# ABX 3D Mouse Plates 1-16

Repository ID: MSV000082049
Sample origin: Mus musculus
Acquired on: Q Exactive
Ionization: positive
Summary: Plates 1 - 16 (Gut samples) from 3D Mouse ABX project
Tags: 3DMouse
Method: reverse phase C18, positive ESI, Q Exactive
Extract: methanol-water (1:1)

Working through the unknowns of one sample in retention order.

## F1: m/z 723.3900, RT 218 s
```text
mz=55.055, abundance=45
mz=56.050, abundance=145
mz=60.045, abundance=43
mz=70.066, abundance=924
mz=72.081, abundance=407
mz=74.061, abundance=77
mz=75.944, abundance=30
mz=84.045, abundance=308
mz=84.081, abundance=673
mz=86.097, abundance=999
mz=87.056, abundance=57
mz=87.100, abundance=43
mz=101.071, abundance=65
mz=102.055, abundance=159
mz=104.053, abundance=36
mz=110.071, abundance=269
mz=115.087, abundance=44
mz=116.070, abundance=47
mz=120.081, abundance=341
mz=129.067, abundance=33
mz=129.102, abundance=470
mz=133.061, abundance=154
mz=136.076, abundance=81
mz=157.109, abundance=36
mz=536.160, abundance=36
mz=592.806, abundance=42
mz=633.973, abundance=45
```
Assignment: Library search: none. No formula scored well. By mass alone: 136.076 C8H10NO+, 129.102 C6H13N2O+, 120.081 C8H10N+, 110.071 C5H8N3+, 102.055 C4H8NO2+, 101.071 C4H9N2O+, 87.056 C3H7N2O+, 86.097 C5H12N+, 84.081 C5H10N+, 84.045 C4H6NO+, 74.061 C3H8NO+, 72.081 C4H10N+, 70.066 C4H8N+, 56.050 C3H6N+. Possible markers: 120.081 (phenylalanine immonium), 110.071 (histidine immonium), 86.097 (leucine or isoleucine immonium).

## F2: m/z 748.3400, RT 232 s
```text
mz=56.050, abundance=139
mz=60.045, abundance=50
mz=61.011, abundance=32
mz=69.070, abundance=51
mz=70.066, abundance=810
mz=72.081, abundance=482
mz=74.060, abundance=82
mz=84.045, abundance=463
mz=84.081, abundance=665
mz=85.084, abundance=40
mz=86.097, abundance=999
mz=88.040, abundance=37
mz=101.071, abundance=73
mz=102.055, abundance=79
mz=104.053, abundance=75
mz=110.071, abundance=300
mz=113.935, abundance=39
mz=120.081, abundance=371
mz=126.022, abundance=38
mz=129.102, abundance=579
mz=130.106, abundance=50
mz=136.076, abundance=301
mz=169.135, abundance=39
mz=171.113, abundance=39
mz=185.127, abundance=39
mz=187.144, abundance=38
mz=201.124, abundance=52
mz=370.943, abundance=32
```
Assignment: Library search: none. No formula scored well. By mass alone: 136.076 C8H10NO+, 129.102 C6H13N2O+, 120.081 C8H10N+, 110.071 C5H8N3+, 102.055 C4H8NO2+, 101.071 C4H9N2O+, 86.097 C5H12N+, 84.081 C5H10N+, 84.045 C4H6NO+, 74.060 C3H8NO+, 72.081 C4H10N+, 70.066 C4H8N+, 69.070 C5H9+, 60.045 C2H6NO+, 56.050 C3H6N+. Possible markers: 136.076 (tyrosine immonium), 120.081 (phenylalanine immonium), 110.071 (histidine immonium).

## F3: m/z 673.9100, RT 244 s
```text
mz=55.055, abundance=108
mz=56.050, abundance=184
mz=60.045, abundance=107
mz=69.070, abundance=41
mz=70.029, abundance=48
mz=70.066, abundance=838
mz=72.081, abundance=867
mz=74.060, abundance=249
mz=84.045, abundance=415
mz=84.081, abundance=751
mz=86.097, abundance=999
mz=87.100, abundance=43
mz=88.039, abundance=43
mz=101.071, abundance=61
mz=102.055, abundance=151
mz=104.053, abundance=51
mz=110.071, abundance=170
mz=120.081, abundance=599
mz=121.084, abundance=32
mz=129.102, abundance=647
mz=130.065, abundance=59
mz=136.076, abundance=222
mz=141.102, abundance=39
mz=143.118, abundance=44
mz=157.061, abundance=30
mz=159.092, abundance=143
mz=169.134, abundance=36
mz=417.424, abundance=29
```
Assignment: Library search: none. No formula scored well. By mass alone: 159.092 C10H11N2+, 136.076 C8H10NO+, 130.065 C9H8N+, 129.102 C6H13N2O+, 120.081 C8H10N+, 110.071 C5H8N3+, 102.055 C4H8NO2+, 101.071 C4H9N2O+, 86.097 C5H12N+, 84.081 C5H10N+, 84.045 C4H6NO+, 74.060 C3H8NO+, 72.081 C4H10N+, 70.066 C4H8N+, 60.045 C2H6NO+, 56.050 C3H6N+, 55.055 C4H7+. Possible markers: 136.076 (tyrosine immonium), 120.081 (phenylalanine immonium), 110.071 (histidine immonium).
